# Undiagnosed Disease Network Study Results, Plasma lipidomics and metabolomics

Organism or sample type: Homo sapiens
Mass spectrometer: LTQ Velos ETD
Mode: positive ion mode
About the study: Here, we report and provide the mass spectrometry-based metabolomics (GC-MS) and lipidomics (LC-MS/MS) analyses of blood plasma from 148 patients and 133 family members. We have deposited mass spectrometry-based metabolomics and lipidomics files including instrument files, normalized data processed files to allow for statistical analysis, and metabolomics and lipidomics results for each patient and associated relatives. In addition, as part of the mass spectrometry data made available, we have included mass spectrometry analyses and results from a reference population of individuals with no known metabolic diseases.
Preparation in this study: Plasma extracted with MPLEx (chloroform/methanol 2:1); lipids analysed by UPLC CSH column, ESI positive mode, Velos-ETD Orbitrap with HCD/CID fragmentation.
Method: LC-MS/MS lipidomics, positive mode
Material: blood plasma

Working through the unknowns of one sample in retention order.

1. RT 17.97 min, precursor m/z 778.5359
	778.537  0.05 (C42H78NNaO8P+ precursor)
	719.464  0.16 (C39H69NaO8P+ loss of C3H9N)
	595.471  1.00
	573.489  0.30 (C37H65O4+)
	463.223  0.06 (C23H37NaO6P+)
	313.275  0.05 (C19H37O3+)
	184.074  0.07
	146.982  0.67 (C2H5NaO4P+)
-> Tentative composition C42H78NNaO8P+. Likely class: Glycerophospholipids. Estimated probability 0.51.

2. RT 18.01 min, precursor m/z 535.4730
	535.473  1.00 (C34H63O4+ precursor)
	253.253  0.10 (C17H33O+)
	209.190  0.22 (C14H25O+)
	191.180  0.12 (C14H23+)
	135.117  0.19 (C10H15+)
	123.117  0.15 (C9H15+)
	121.101  0.24 (C9H13+)
	109.101  0.32 (C8H13+)
	97.101  0.16 (C7H13+)
	95.085  0.29 (C7H11+)
-> Tentative composition C34H63O4+.

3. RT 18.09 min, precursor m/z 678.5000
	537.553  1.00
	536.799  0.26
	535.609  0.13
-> Likely inorganic or metal-containing ion. This scan alone may not settle the call. Estimated probability 0.78.

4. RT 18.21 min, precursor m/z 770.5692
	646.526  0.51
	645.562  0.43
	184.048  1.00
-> Tentative composition C43H81NO8P+. This scan alone may not settle the call.

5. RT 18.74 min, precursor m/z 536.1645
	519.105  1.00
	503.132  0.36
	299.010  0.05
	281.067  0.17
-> Likely siloxane background ion. This scan alone may not settle the call. Estimated probability 0.93.

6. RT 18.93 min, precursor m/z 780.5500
	780.551  0.35 (C42H80NNaO8P+ precursor)
	721.478  0.58 (C39H71NaO8P+ loss of C3H9N)
	597.486  1.00
	575.504  0.31
	146.982  0.58 (C2H5NaO4P+)
	90.069  0.04
-> Likely formula C42H80NO8P ([M+Na]+, ion C42H80NNaO8P+). Likely class: Glycerophospholipids. Estimated probability 0.82.

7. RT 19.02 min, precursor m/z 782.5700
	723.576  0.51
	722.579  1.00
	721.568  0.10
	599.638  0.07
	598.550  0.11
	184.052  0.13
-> Ion formula C44H81NO8P+; adduct and structure open.

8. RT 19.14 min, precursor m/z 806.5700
	806.568  0.33 (C44H82NNaO8P+ precursor)
	747.494  0.57 (C41H73NaO8P+ loss of C3H9N)
	623.502  1.00
	601.520  0.27 (C39H69O4+)
	146.982  0.50 (C2H5NaO4P+)
-> Likely the lipid PC 36:3 (C44H82NO8P, [M+Na]+). Estimated probability 0.83.

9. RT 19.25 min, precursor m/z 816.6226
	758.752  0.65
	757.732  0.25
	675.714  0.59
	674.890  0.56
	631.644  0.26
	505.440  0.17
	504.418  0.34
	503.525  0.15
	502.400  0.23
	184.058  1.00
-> Tentative composition C44H87N3O8P+. Another ion of the same compound would help confirm this.

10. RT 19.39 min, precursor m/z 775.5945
	775.596  0.05 (C42H84N2O8P+ precursor)
	716.522  0.17 (C39H75NO8P+ loss of C3H9N)
	592.529  0.66 (C37H70NO4+)
	570.548  0.53 (C35H72NO4+)
	474.297  0.06 (C24H45NO6P+)
	146.982  1.00
-> Tentative composition C42H84N2O8P+. This scan alone may not settle the call. Estimated probability 0.79.

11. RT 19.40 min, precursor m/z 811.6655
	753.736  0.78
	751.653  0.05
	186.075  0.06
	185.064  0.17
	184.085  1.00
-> Likely the lipid SM 42:3;O2 (C47H91N2O6P, [M+H]+). This scan alone may not settle the call. Estimated probability 0.71.

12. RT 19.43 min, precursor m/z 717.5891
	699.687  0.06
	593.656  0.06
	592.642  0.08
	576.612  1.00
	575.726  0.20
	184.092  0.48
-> Tentative composition C40H82N2O6P+. This scan alone may not settle the call.

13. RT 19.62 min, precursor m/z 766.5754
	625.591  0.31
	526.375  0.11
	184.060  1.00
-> Tentative composition C44H81NO7P+. This scan alone may not settle the call.

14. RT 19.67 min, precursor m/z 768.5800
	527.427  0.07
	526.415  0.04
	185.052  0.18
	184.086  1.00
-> Tentative composition C44H81NO7P+. What was isolated is the M+2 isotope of that ion. Estimated probability 0.51.

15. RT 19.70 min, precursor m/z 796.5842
	737.571  0.15 (C43H80NO6P+•)
	736.572  0.25
	184.060  1.00 (C8H10NO4+)
-> Tentative composition C45H83NO8P+.

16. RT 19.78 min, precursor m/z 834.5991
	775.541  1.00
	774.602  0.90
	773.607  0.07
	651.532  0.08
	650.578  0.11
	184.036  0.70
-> Tentative composition C48H85NO8P+. This scan alone may not settle the call.

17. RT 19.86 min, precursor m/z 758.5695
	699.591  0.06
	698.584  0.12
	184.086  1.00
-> Likely formula C42H80NO8P ([M+H]+, ion C42H81NO8P+). This scan alone may not settle the call. Estimated probability 0.75.

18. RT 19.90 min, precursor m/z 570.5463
	570.548  1.00 (C35H72NO4+ precursor)
	272.297  0.18
	254.287  0.07
	225.222  0.14 (C15H29O+)
	135.117  0.13 (C10H15+)
	123.117  0.08 (C9H15+)
	121.101  0.11 (C9H13+)
	109.101  0.17 (C8H13+)
	97.101  0.06 (C7H13+)
	95.085  0.25 (C7H11+)
-> Tentative composition C35H72NO4+. This scan alone may not settle the call. Estimated probability 0.70.

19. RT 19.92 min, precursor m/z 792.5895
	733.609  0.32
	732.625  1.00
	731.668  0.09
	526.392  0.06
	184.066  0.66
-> Tentative composition C46H83NO7P+. This scan alone may not settle the call. Some main peaks are unassigned, so the spectrum may be mixed.

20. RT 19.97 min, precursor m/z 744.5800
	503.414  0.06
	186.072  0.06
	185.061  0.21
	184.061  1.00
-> A weak lead: PC O-34:3, C42H80NO7P, [M+H]+. What was isolated is the M+2 isotope of that ion. Estimated probability 0.54.

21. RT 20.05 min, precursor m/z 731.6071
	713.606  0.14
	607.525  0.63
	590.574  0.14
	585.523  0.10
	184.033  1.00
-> Tentative composition C41H84N2O6P+. This scan alone may not settle the call.

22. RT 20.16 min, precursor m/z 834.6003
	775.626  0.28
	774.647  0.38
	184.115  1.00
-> Tentative composition C48H85NO8P+. Some main peaks are unassigned, so the spectrum may be mixed.

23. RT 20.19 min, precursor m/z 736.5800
	186.078  0.10
	185.077  0.24
	184.074  1.00 (C5H15NO4P+)
-> A weak lead: PC O-32:0;O, C40H82NO8P, [M+H]+. Estimated probability 0.83.

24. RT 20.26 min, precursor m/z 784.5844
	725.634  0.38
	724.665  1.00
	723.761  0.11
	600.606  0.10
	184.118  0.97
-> Tentative composition C44H83NO8P+. Some main peaks are unassigned, so the spectrum may be mixed.

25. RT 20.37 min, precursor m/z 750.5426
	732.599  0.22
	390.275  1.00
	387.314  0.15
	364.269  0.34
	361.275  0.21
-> Ion formula C43H77NO7P+; adduct and structure open. This scan alone may not settle the call.

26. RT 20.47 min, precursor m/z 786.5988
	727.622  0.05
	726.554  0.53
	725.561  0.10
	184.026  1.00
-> Tentative composition C44H85NO8P+. This scan alone may not settle the call.

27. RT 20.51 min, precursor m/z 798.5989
	739.587  1.00 (C43H82NO6P+•)
	184.074  0.40
-> Likely formula C45H84NO8P ([M+H]+, ion C45H85NO8P+). Likely class: Glycerophospholipids. Estimated probability 0.82.

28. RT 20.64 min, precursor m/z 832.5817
	832.584  0.04 (C46H84NNaO8P+ precursor)
	773.510  0.16 (C43H75NaO8P+ loss of C3H9N)
	650.522  0.18
	649.518  1.00
	627.536  0.15 (C41H71O4+)
	489.239  0.05 (C25H39NaO6P+)
	341.306  0.08 (C21H41O3+)
	146.982  0.43 (C2H5NaO4P+)
-> A weak lead: PC 38:4, C46H84NO8P, [M+Na]+. Estimated probability 0.50.

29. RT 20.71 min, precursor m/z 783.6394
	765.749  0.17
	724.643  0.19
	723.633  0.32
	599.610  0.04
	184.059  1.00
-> Tentative composition C45H88N2O6P+. This scan alone may not settle the call. Some main peaks are unassigned, so the spectrum may be mixed.

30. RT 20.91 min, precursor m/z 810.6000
	751.584  0.36
	750.614  1.00
	749.674  0.10
	627.554  0.04
	626.563  0.11 (C38H77NO3P+)
	184.014  0.12
-> Likely formula C46H84NO8P ([M+H]+, ion C46H85NO8P+). This scan alone may not settle the call. Estimated probability 0.86.

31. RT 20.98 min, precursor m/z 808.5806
	808.585  0.09 (C44H84NNaO8P+ precursor)
	749.510  0.28 (C41H75NaO8P+ loss of C3H9N)
	625.517  1.00
	603.535  0.46
	465.237  0.05 (C23H39NaO6P+)
	184.074  0.12
	146.982  0.92 (C2H5NaO4P+)
-> Likely formula C44H84NO8P ([M+Na]+, ion C44H84NNaO8P+). Likely class: Glycerophospholipids. Estimated probability 0.70.

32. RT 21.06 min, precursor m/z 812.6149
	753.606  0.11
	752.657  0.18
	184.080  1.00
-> Tentative composition C46H87NO8P+. This scan alone may not settle the call. Some main peaks are unassigned, so the spectrum may be mixed.

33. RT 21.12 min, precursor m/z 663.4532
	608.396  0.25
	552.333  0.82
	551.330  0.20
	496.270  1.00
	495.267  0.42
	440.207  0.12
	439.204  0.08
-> Likely Tris(2,4-di-tert-butylphenyl)phosphate, CC(C)(C)c1ccc(OP(=O)(Oc2ccc(C(C)(C)C)cc2C(C)(C)C)Oc2ccc(C(C)(C)C)cc2C(C)(C)C)c(C(C)(C)C)c1 (C42H63O4P, [M+H]+).

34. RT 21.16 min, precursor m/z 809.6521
	791.766  0.10
	750.626  0.58 (C46H87O5P+•)
	749.676  1.00
	626.648  0.08
	625.667  0.12 (C45H85+)
	184.096  0.46 (C9H14NO3+)
-> Tentative composition C47H90N2O6P+. This scan alone may not settle the call. Estimated probability 0.71.
